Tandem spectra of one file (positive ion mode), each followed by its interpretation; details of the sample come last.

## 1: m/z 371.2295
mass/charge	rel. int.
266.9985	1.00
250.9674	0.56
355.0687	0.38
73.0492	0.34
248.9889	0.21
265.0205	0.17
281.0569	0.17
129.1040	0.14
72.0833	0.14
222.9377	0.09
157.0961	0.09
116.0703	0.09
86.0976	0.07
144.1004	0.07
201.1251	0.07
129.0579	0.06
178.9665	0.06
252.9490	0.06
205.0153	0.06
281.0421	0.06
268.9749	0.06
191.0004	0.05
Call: Likely siloxane background ion. RT 6.4 min.

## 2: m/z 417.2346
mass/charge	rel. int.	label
86.0966	1.00	C5H12N+
143.1177	0.68	C7H15N2O+
417.2399	0.45
171.1106	0.41
247.1230	0.35
284.1953	0.21	C14H26N3O3+
381.1223	0.18
399.1482	0.16
72.0829	0.14
69.0715	0.12
128.1051	0.10
304.1503	0.08	C12H22N3O6+
256.2055	0.08
369.1316	0.06
56.0587	0.05
399.1737	0.04
196.0692	0.04
187.0768	0.04	C12H11O2+
Call: Best ion formula, uncertain: C18H33N4O7+. RT 6.4 min.

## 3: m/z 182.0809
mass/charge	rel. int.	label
110.0580	1.00
136.0750	0.87	C8H10NO+
65.0404	0.73
91.0539	0.64	C7H7+
92.0493	0.53	C6H6N+
119.0468	0.28
117.0580	0.25	C8H7N+•
93.0327	0.23	C6H5O+
80.0493	0.23	C5H6N+
94.0421	0.16	C6H6O+•
77.0389	0.12	C6H5+
95.0466	0.10
93.0574	0.10
66.0468	0.10
55.0222	0.09
109.0553	0.07
51.0277	0.07
108.0413	0.06
109.0413	0.05
109.0511	0.05
108.0840	0.05
53.0412	0.04
Call: C9H12NO3+; most likely C9H11NO3 as [M+H]+. No structure assigned. RT 6.4 min.

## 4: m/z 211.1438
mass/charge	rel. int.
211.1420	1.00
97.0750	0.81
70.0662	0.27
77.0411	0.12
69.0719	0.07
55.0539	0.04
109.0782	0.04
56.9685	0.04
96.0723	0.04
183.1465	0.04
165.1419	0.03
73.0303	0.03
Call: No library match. Ranked ion formulas (unconfirmed): C11H19N2O2+ (43% of fragment height). The first would be C11H18N2O2 as [M+H]+. If C11H19N2O2+: main product ions: 97.0750 C5H9N2+, 70.0662 C4H8N+, 55.0539 C4H7+. RT 6.5 min.

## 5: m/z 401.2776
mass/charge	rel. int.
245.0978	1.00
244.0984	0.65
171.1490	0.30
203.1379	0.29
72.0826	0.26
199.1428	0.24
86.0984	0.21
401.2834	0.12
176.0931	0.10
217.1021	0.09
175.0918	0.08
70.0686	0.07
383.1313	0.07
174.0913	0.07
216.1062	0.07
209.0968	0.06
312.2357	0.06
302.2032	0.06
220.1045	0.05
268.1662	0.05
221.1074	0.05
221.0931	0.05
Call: Best ion formula, uncertain: C19H37N4O5+. A better scan would help confirm this. Some main peaks are unassigned, so the spectrum may be mixed. RT 6.5 min.

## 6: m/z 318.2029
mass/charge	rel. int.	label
219.1344	1.00	C9H19N2O4+
72.0826	0.84
173.1288	0.58	C8H17N2O2+
86.0969	0.52	C5H12N+
187.1067	0.51	C8H15N2O3+
159.1118	0.33	C7H15N2O2+
132.1016	0.33	C6H14NO2+
55.0576	0.24
60.0486	0.17
176.0114	0.17
226.0642	0.13
201.1266	0.12	C12H15N3+•
69.0721	0.12
238.0897	0.12
198.1217	0.11
72.9396	0.10
262.0958	0.10
139.9997	0.08
167.0145	0.08
142.9740	0.07
158.0054	0.06
225.0235	0.06
Call: C14H28N3O5+; most likely C14H27N3O5 as [M+H]+. No structure assigned. Class: Carboxylic acids and derivatives. A better scan would help confirm this. RT 6.5 min.
Candidates for C14H27N3O5 [M+H]+, with the chance of each: Ser-Val-Leu, CC(C)CC(NC(=O)C(NC(=O)C(N)CO)C(C)C)C(=O)O (7%); Ser-Val-Ile, CCC(C)C(NC(=O)C(NC(=O)C(N)CO)C(C)C)C(=O)O (5%); none of these (88%)

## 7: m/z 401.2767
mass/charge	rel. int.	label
245.0995	1.00	C9H15N3O5+•
244.0983	0.51
203.1398	0.42	C9H19N2O3+
171.1481	0.39	C9H19N2O+
72.0832	0.33
199.1393	0.32
86.0977	0.22
401.2722	0.13	C19H37N4O5+ (precursor)
70.0683	0.10
213.1587	0.09	C11H21N2O2+
220.0905	0.07
187.1037	0.07
268.1633	0.06
185.1661	0.06	C10H21N2O+
383.1291	0.06
177.1075	0.06
158.0795	0.06
175.0947	0.06
55.0584	0.06
312.2350	0.06
156.0720	0.05
116.0779	0.05
Call: C19H37N4O5+; most likely C19H36N4O5 as [M+H]+. No structure assigned. A better scan would help confirm this. RT 6.5 min.
Candidates for C19H36N4O5 [M+H]+, with the chance of each: CCC(C)C(NC(=O)C(NC(=O)C(N)C(C)C)C(C)C)C(=O)NC(C)C(=O)O (10%); CCC(C)C(NC(=O)C(C)NC(=O)C(NC(=O)C(N)C(C)C)C(C)C)C(=O)O (in silico) (5%); CC(C)CC(NC(=O)C(C)NC(=O)C(NC(=O)C(N)C(C)C)C(C)C)C(=O)O (in silico) (3%); none of these (82%)

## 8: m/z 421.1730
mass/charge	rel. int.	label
120.0812	1.00	C8H10N+
357.1594	0.66
166.0859	0.64	C9H12NO2+
403.1654	0.36
253.1182	0.32	C12H17N2O4+
217.1160	0.30
207.1173	0.19	C16H15+
235.1058	0.18
84.0455	0.13	C4H6NO+
70.0672	0.12
189.1065	0.12
169.0572	0.11
172.0798	0.10
144.0828	0.09
244.1183	0.09	C11H18NO5+
308.1739	0.08
60.0494	0.07
141.0670	0.07	C6H9N2O2+
186.0859	0.06
289.1122	0.06	C10H17N4O6+
175.0578	0.06
160.0814	0.06
Call: Best ion formula, uncertain: C19H25N4O7+. RT 6.5 min.

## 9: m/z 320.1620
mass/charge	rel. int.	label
70.0666	1.00
263.1382	0.86	C14H19N2O3+
86.0965	0.45	C5H12N+
143.1214	0.41
127.0877	0.34	C6H11N2O+
150.0564	0.33
302.1137	0.16
302.1505	0.16	C16H20N3O3+
155.0866	0.16	C12H11+
130.0732	0.16
183.0929	0.16	C12H11N2+
203.1169	0.13	C12H15N2O+
128.0598	0.10
203.0817	0.10	C11H11N2O2+
104.0574	0.09
177.0642	0.09
155.0758	0.09
149.0637	0.08
143.1109	0.08
133.0332	0.08
128.0755	0.08
116.0744	0.07
Call: Best ion formula, uncertain: C16H22N3O4+. A better scan would help confirm this. RT 6.5 min.
Candidates for C16H21N3O4 [M+H]+, with the chance of each: Gly-Pro-Phe, NCC(=O)N1CCCC1C(=O)NC(Cc1ccccc1)C(=O)O (34%); none of these (66%)

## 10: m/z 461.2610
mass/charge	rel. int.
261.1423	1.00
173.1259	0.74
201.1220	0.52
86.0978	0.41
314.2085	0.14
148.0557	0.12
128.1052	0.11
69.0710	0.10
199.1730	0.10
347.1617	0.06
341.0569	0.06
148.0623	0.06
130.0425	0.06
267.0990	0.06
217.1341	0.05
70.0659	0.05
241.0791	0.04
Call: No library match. No formula scored well. By mass alone: 70.0659 C4H8N+, 69.0710 C5H9+. RT 6.5 min.

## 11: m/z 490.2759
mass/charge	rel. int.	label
406.2332	1.00	C21H32N3O5+
454.2571	0.87	C22H36N3O7+
203.1168	0.71	C12H15N2O+
216.1264	0.55	C13H16N2O+•
156.0794	0.54
454.2364	0.37
174.0898	0.33
186.0935	0.30
436.2522	0.29	C20H38NO9+
247.1416	0.25
150.0921	0.24	C9H12NO+
328.2206	0.21
180.1033	0.21	C10H14NO2+
70.0681	0.18
144.0853	0.17
84.0788	0.15
157.0950	0.15
120.0809	0.15	C8H10N+
229.1574	0.13
198.1171	0.12
329.0780	0.12
307.1709	0.12
Call: Best ion formula, uncertain: C22H40N3O9+. This spectrum alone may not be enough to confirm it. RT 6.5 min.

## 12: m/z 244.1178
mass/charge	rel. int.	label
126.0552	1.00	C6H8NO2+
172.0595	0.64	C7H10NO4+
98.0613	0.59
183.0874	0.46
70.0672	0.36
182.0810	0.31	C9H12NO3+
244.1144	0.22
226.1028	0.19
155.0671	0.11
196.0880	0.10
207.0869	0.08
69.0348	0.07
68.0487	0.07	C4H6N+
72.9435	0.05
208.0995	0.05
226.1221	0.05
81.0340	0.05	C5H5O+
208.0898	0.05
Call: The ion is C11H18NO5+. A better scan would help confirm this. RT 6.6 min.

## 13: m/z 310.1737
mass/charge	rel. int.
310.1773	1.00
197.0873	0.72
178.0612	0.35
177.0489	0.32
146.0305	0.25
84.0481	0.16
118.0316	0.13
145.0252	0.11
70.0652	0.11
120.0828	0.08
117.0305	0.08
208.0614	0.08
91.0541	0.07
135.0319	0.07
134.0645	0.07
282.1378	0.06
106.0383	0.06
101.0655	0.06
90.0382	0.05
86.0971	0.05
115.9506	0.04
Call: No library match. No formula scored well. By mass alone: 91.0541 C7H7+, 86.0971 C5H12N+, 70.0652 C4H8N+. RT 6.6 min.

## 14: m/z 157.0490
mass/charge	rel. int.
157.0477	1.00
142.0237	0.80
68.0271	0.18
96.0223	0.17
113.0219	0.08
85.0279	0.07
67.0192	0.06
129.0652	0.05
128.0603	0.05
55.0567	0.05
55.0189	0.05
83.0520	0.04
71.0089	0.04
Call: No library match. No formula scored well. By mass alone: 85.0279 C4H5O2+, 55.0189 C3H3O+. RT 6.6 min.

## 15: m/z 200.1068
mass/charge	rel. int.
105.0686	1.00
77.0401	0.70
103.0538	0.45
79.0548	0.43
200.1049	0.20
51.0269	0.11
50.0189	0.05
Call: Best ion formula, uncertain: C13H14NO+. This spectrum alone may not be enough to confirm it. RT 6.6 min.

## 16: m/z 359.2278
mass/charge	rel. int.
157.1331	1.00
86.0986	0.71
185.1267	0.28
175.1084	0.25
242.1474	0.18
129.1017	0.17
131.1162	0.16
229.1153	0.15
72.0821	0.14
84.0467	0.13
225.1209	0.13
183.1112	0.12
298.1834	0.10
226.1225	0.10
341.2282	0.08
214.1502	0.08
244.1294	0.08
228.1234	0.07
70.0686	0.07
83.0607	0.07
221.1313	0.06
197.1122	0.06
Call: Best ion formula, uncertain: C16H31N4O5+. This spectrum alone may not be enough to confirm it. RT 6.6 min.

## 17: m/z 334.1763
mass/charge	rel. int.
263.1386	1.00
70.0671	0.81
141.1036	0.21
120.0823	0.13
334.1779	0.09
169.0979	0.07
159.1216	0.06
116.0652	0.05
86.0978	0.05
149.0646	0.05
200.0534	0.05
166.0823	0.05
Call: The ion is C17H24N3O4+. A better scan would help confirm this. RT 6.6 min.

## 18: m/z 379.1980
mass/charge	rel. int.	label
166.0879	1.00
120.0818	0.93	C8H10N+
223.1072	0.75	C11H15N2O3+
214.1183	0.32	C9H16N3O3+
157.0992	0.31
72.0830	0.31
177.1028	0.30	C10H13N2O+
144.0814	0.27	C10H10N+
361.1018	0.24
280.1428	0.23	C17H18N3O+
131.0548	0.22
280.1131	0.17
182.0946	0.15	C10H14O3+•
280.1263	0.14
344.1261	0.13
170.0582	0.11
362.1531	0.11
129.1044	0.10
230.0789	0.08	C8H12N3O5+
288.1342	0.07	C15H18N3O3+
103.0574	0.06
188.0751	0.06
Call: C18H27N4O5+; most likely C18H26N4O5 as [M+H]+. No structure assigned. Class: Polypeptides. A better scan would help confirm this. RT 6.6 min.
Candidates for C18H26N4O5 [M+H]+, with the chance of each: CC(C)C(N)C(=O)NCC(=O)NCC(=O)NC(Cc1ccccc1)C(=O)O (in silico) (15%); none of these (85%)

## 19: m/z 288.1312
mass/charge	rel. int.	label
158.0963	1.00	C11H12N+
143.0736	0.63	C10H9N+•
72.0821	0.50
86.1004	0.39
143.1146	0.30
198.0882	0.26
200.1152	0.24	C10H15N3Na+
200.1024	0.22	C8H14N3O3+
196.0812	0.22
81.0382	0.22
157.1315	0.21
167.0745	0.19
168.0790	0.19	C10H11NNa+
167.0630	0.16
208.0909	0.15
144.0468	0.15
132.0991	0.14
189.1335	0.14
130.0657	0.14	C9H8N+
70.0663	0.14	C4H8N+
55.0566	0.14
170.1025	0.14
Call: Best ion formula, uncertain: C13H19N3NaO3+. RT 6.7 min.

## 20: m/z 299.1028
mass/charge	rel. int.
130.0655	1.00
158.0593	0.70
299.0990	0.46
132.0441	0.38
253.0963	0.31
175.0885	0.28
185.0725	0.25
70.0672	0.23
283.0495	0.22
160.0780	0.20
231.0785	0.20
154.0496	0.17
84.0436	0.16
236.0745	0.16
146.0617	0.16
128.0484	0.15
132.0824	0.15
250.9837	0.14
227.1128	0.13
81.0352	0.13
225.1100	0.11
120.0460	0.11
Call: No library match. No formula scored well. Mass differences fit CH2O2 to 253.0963. By mass alone: 130.0655 C9H8N+. RT 6.7 min.

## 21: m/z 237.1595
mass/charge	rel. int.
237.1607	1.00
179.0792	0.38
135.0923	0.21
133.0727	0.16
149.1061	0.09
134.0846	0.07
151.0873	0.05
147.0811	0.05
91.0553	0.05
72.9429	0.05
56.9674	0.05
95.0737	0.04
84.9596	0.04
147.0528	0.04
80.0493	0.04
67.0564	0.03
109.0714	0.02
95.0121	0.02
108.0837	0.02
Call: Best ion formula, uncertain: C13H21N2O2+. RT 6.7 min.

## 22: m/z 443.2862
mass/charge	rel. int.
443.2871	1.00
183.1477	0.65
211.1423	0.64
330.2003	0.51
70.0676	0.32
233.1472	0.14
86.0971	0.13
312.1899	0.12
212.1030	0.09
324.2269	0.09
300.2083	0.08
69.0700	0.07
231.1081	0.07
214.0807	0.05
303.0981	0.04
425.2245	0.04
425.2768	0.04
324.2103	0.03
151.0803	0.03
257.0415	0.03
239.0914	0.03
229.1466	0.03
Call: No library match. No formula scored well. By mass alone: 86.0971 C5H12N+, 69.0700 C5H9+. RT 6.7 min.

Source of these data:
Source given for the study: vinegar
Mass spectrometer: Agilent 5977B,  TripleTOF5600
Material: commercial vinegar
Dataset: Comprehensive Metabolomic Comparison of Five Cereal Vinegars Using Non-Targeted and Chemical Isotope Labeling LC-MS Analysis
